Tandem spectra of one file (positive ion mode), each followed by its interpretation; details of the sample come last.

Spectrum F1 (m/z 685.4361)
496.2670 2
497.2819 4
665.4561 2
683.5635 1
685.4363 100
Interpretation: Tentative composition C42H63NaO4P+. This ion alone may not settle the call. tR 11.1 min.

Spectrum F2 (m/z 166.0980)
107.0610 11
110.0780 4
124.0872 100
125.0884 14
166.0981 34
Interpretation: Likely formula C8H11N3O ([M+H]+, ion C8H12N3O+). (p = 0.83). tR 12.3 min.
Annotated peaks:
  107.0610 C6H7N2+ loss of C2H5NO
  124.0872 C6H10N3+ loss of C2H2O
  166.0981 C8H12N3O+ precursor
Structure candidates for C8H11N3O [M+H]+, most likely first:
  CC(=O)Nc1nc(N)ccc1C (in silico): 0.09
  CC(=O)Nc1cc(C)cc(N)n1 (in silico): 0.04
  CC(=O)Nc1ccc(C)c(N)n1 (in silico): 0.04
  not listed: 0.83

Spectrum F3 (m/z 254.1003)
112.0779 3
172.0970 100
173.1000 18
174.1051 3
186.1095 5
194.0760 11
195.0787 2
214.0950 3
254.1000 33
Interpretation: Likely formula C10H17NO5 ([M+Na]+, ion C10H17NNaO5+). A better scan would help confirm this. (p = 0.77). tR 11.1 min.
Annotated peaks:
  172.0970 C8H14NO3+ loss of C2H3NaO2
  254.1000 C10H17NNaO5+ precursor
Structure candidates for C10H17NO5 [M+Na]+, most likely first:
  2-[acetyl(2-acetyloxyethyl)amino]ethyl acetate, CC(=O)OCCN(CCOC(C)=O)C(C)=O: 0.33
  not listed: 0.67

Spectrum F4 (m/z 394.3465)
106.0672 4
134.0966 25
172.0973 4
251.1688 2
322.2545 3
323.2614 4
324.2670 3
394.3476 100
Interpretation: Tentatively DODPA, CC(C)(C)CC(C)(C)c1ccc(Nc2ccc(C(C)(C)CC(C)(C)C)cc2)cc1 (C28H43N, [M+H]+). Likely class: Benzene and substituted derivatives. (p = 0.68). tR 11.0 min.
Annotated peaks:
  134.0966 C9H12N+
  322.2545 C23H32N+ loss of C5H12
  323.2614 C23H33N+•
  324.2670 C23H34N+ loss of C5H10
  394.3476 C28H44N+ precursor
Structure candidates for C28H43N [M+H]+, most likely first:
  DODPA, CC(C)(C)CC(C)(C)c1ccc(Nc2ccc(C(C)(C)CC(C)(C)C)cc2)cc1: 0.68
  CCCCCC(C)(C)c1ccc(Nc2ccc(C(C)(C)CCCCC)cc2)cc1: 0.12
  CCC(C)(C)C(C)(C)c1ccc(Nc2ccc(C(C)(C)C(C)(C)CC)cc2)cc1: 0.04
  not listed: 0.16

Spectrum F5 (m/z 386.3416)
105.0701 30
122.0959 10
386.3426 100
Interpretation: Tentatively the lipid FA 18:1 amide of phenethylamine (C26H43NO, [M+H]+). (p = 0.66). tR 9.6 min.
Annotated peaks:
  105.0701 C8H9+
  122.0959 C8H12N+
  386.3426 C26H44NO+ precursor

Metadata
Source: Cyanobacteria
Instrument: maXis
Project: Cyanobacteria Plate 32 33 34
